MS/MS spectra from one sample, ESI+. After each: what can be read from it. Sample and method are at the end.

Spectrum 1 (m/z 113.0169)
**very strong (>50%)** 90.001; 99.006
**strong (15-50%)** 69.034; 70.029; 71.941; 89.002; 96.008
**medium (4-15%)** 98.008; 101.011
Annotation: No confident formula. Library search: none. Elutes at 12.3 min.

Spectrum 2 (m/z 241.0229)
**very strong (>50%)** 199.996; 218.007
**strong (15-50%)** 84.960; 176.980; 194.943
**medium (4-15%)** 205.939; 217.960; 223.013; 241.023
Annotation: Likely calcium adduct ion: CaC6H12NO5Na+. (p = 0.55). Elutes at 12.5 min.

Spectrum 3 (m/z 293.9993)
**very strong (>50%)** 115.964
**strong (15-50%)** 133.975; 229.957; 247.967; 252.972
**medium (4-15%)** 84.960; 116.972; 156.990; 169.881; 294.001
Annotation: Reads as inorganic or metal-containing ion. (p = 0.80). Elutes at 12.1 min.

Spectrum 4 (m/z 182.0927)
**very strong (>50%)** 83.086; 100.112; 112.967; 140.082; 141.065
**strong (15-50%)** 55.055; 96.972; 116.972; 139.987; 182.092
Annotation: Ion formula probably C8H12N3O2+. Elutes at 12.0 min.

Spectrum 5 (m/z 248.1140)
**very strong (>50%)** 124.087 [C6H10N3+]; 137.082 [C6H9N4+]; 161.082 [C8H9N4+ (loss of C3H5NO2)]; 179.092 [C8H11N4O+ (loss of C3H3NO)]
**strong (15-50%)** 95.061 [C5H7N2+]; 125.090; 202.109 [C10H12N5+ (loss of CH2O2)]; 220.119 [C10H14N5O+ (loss of CO)]
**medium (4-15%)** 120.055 [C6H6N3+]; 207.087 [C9H11N4O2+ (loss of C2H3N)]
Annotation: Ion formula probably C11H14N5O2+. (p = 0.61). Elutes at 11.8 min.

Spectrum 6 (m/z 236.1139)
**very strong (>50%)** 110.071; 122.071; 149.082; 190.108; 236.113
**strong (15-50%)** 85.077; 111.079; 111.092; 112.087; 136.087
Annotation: Precursor loses CH2O2 to 190.108. Candidate ion formulas, none certain: C10H14N5O2+ (score 0.84, explains 100%). Assuming C10H14N5O2+: assigned ions: 190.108 C9H12N5+, 149.082 C7H9N4+, 136.087 C7H10N3+, 122.071 C6H8N3+, 112.087 C5H10N3+, 111.092 C6H11N2+, 110.071 C5H8N3+, 85.077 C4H9N2+. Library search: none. Elutes at 11.6 min.

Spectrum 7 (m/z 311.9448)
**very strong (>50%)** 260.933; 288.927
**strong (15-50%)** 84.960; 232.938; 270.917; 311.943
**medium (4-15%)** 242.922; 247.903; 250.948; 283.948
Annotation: Reads as inorganic or metal-containing ion. (p = 0.80). Elutes at 12.3 min.

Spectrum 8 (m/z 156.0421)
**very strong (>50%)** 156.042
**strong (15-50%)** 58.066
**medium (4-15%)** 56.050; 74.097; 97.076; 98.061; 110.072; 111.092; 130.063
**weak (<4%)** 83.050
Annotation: Ion formula probably C5H11KNO2+. Elutes at 12.1 min.

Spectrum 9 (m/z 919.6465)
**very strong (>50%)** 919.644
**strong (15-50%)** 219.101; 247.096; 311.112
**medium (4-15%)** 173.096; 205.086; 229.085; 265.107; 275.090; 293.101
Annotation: No confident formula. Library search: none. Elutes at 11.4 min.

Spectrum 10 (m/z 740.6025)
**very strong (>50%)** 149.060 [C9H9O2+]; 239.055 [C11H11O6+]; 257.065 [C11H13O7+]
**strong (15-50%)** 57.071 [C4H9+]; 71.086 [C5H11+]; 121.065 [C8H9O+]; 125.023 [C6H5O3+]; 147.044 [C9H7O2+]; 193.050 [C10H9O4+]; 221.044 [C11H9O5+]
Annotation: Ion formula probably C43H82NO8+. (p = 0.51). Elutes at 11.8 min.

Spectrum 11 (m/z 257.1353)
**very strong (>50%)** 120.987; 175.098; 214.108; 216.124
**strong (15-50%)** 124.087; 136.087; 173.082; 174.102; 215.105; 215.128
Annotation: Small ions: 136.087 C7H10N3+, 124.087 C6H10N3+. No confident formula. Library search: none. Elutes at 12.0 min.

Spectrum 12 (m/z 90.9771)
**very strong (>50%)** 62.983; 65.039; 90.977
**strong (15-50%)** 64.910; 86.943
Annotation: Reads as inorganic or metal-containing ion. (p = 0.65). Elutes at 12.1 min.

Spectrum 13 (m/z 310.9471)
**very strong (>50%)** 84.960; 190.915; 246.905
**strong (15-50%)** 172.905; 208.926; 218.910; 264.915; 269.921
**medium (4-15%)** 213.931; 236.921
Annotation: Reads as inorganic or metal-containing ion. (p = 0.80). Elutes at 12.3 min.

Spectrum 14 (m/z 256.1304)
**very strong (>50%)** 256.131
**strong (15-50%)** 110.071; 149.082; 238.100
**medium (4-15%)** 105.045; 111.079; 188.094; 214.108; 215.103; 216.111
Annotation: Small ions: 110.071 C5H8N3+, 105.045 C6H5N2+. No confident formula. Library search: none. Elutes at 11.4 min.

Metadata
MS platform: Q Exactive Plus
Study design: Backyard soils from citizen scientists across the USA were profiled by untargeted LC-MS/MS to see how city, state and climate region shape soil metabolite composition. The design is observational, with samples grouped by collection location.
Run type: blank
Method: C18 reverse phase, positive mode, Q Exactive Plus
Study: Universtiy of Oklahoma USA soils 2019
Tags: soil, citizen science
